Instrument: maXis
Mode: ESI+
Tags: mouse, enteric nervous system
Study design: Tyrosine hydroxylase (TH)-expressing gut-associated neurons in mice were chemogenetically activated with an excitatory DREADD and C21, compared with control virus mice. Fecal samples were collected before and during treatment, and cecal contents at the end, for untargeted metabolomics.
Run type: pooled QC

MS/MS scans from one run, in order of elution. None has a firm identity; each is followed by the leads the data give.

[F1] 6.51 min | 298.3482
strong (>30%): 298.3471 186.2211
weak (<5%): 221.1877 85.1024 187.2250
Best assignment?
Ion formula probably C20H44N+. Confidence 0.68.

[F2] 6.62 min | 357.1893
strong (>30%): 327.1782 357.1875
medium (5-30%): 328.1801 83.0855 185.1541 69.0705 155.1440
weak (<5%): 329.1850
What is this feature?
Ion formula probably C16H30NaO7+. Confidence 0.62.

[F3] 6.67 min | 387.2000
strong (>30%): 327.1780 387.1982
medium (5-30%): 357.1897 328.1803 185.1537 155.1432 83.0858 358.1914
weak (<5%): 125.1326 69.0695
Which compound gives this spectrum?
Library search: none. Candidate ion formulas, none certain: C17H32NaO8+, score 0.15. Losses from the precursor: CH2O to 357.1897, C2H4O2 to 327.1780. By mass alone: 155.1432 C10H19O+, 83.0858 C6H11+.

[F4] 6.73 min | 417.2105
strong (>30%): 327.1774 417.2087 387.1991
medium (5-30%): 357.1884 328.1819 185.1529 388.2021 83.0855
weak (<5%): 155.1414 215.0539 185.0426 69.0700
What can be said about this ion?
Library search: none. Formula: undetermined. Losses from the precursor: CH2O to 387.1991, C2H4O2 to 357.1884. By mass alone: 83.0855 C6H11+.

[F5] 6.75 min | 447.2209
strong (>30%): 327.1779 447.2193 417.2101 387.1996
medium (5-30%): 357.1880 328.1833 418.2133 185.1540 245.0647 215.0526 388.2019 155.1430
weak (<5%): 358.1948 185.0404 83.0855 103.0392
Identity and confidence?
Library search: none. Formula: undetermined. Losses from the precursor: CH2O to 417.2101, C2H4O2 to 387.1996. By mass alone: 155.1430 C10H19O+.

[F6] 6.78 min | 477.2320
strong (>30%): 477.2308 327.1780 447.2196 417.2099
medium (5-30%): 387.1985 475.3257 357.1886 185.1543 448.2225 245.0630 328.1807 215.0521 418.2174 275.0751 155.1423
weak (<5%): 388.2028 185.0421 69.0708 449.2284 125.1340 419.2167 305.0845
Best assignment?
Fragments: 447.2196 C19H36NaO10+, 417.2099 C18H34NaO9+, 387.1985 C17H32NaO8+, 357.1886 C16H30NaO7+, 327.1780 C15H28NaO6+, 185.1543 C11H21O2+. Ion formula probably C20H38NaO11+. Confidence 0.66.

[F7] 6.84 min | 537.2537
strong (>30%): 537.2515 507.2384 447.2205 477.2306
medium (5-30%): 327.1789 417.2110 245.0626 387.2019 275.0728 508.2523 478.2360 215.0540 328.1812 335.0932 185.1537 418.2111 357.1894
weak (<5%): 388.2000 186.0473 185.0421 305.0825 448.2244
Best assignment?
Ion formula probably C22H42NaO13+. Confidence 0.51.

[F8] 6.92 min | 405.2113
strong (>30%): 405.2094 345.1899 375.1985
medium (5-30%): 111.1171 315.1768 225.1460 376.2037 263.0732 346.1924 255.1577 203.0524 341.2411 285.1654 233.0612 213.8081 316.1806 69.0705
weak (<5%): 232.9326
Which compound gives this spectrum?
Ion formula probably C17H34NaO9+. Confidence 0.50.

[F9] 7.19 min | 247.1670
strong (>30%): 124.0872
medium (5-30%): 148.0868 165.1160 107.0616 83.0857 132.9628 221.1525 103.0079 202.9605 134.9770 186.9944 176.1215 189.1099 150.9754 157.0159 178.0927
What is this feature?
Ion formula probably C12H19N6+. This spectrum alone may not be enough to confirm it. Confidence 0.76.

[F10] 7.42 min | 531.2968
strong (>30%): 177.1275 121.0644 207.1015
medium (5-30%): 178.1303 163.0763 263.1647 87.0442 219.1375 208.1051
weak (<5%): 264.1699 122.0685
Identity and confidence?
[M+H]+ of C30H42O8; a weak lead is Cc1cc(CCC(=O)OCCOCCOCCOC(=O)CCc2cc(C)c(O)c(C(C)(C)C)c2)ccc1O or something close to it. Confidence 0.52.
Ranked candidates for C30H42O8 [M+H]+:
- Cc1cc(CCC(=O)OCCOCCOCCOC(=O)CCc2cc(C)c(O)c(C(C)(C)C)c2)ccc1O, p=0.41
- none of these, p=0.59

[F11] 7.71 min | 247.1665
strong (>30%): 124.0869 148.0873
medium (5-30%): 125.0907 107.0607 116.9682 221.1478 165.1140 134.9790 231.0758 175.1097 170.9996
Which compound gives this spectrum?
Ion formula probably C12H19N6+. Confidence 0.74.

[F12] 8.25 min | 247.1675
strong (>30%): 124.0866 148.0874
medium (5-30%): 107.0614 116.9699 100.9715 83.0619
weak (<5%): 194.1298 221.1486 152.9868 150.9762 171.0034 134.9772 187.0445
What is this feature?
Ion formula probably C12H19N6+. This scan alone may not settle the call. Confidence 0.82.

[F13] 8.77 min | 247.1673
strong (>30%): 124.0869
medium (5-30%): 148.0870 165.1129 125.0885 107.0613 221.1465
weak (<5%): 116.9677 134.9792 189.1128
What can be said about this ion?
Ion formula probably C12H19N6+. This scan alone may not settle the call. Confidence 0.79.

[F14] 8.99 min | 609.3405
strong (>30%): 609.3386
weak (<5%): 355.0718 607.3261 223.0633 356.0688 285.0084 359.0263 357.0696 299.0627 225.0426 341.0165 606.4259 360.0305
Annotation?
Likely siloxane background ion. Confidence 0.95.

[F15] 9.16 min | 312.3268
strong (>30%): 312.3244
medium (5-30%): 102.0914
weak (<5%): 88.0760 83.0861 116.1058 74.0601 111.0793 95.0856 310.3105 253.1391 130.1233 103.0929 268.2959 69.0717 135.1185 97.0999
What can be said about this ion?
Peaks explained: 102.0914 C5H12NO+, 88.0760 C4H10NO+, 83.0861 C6H11+, 74.0601 C3H8NO+. Ion C20H42NO+, likely [M+H]+ of C20H41NO; structure open. Confidence 0.89.
Ranked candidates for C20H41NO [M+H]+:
- Icosanamide, CCCCCCCCCCCCCCCCCCCC(N)=O, p=0.50
- 3,7,11,15-tetramethylhexadecanamide, CC(C)CCCC(C)CCCC(C)CCCC(C)CC(N)=O, p=0.04
- none of these, p=0.46

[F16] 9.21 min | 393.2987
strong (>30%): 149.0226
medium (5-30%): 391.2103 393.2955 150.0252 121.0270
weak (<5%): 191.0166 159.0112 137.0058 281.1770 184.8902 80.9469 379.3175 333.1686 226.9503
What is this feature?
Ion formula probably C22H42NaO4+. This scan alone may not settle the call.

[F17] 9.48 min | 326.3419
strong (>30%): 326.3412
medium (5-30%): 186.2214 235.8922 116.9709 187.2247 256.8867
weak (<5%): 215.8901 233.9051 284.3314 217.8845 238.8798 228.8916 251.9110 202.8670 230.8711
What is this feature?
Ion formula probably C21H44NO+. This scan alone may not settle the call.

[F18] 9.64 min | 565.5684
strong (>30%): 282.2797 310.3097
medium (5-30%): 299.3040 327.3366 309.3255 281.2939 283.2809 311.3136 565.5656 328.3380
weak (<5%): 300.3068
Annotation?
Main product ions: 327.3366 C20H43N2O+, 310.3097 C20H40NO+, 282.2797 C18H36NO+. Likely N-[2-(hexadecanoylamino)ethyl]octadecanamide, CCCCCCCCCCCCCCCCCC(=O)NCCNC(=O)CCCCCCCCCCCCCCC or a close isomer (C36H72N2O2, [M+H]+). Confidence 0.73.
Ranked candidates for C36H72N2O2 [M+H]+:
- N-[2-(hexadecanoylamino)ethyl]octadecanamide, CCCCCCCCCCCCCCCCCC(=O)NCCNC(=O)CCCCCCCCCCCCCCC, p=0.73
- none of these, p=0.27

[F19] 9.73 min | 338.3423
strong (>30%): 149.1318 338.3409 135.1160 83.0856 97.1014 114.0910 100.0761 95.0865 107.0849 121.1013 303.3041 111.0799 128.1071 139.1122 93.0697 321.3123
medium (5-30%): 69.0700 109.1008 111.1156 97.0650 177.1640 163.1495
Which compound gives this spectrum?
Ion C22H44NO+, likely [M+H]+ of C22H43NO; structure open. Confidence 0.95.

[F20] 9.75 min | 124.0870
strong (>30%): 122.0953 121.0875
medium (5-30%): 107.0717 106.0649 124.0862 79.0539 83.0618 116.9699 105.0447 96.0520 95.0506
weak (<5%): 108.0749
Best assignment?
Ion formula probably C6H10N3+. This spectrum alone may not be enough to confirm it. Much of the strong signal is not assigned to this ion.

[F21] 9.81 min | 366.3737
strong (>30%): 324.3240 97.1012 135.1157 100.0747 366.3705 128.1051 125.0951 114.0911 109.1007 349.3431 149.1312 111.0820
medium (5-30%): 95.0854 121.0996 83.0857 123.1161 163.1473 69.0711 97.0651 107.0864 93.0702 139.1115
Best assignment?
Ion formula probably C24H48NO+.

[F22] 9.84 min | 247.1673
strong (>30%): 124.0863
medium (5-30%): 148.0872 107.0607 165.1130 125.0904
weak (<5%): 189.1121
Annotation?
Ion formula probably C12H19N6+. Confidence 0.74.
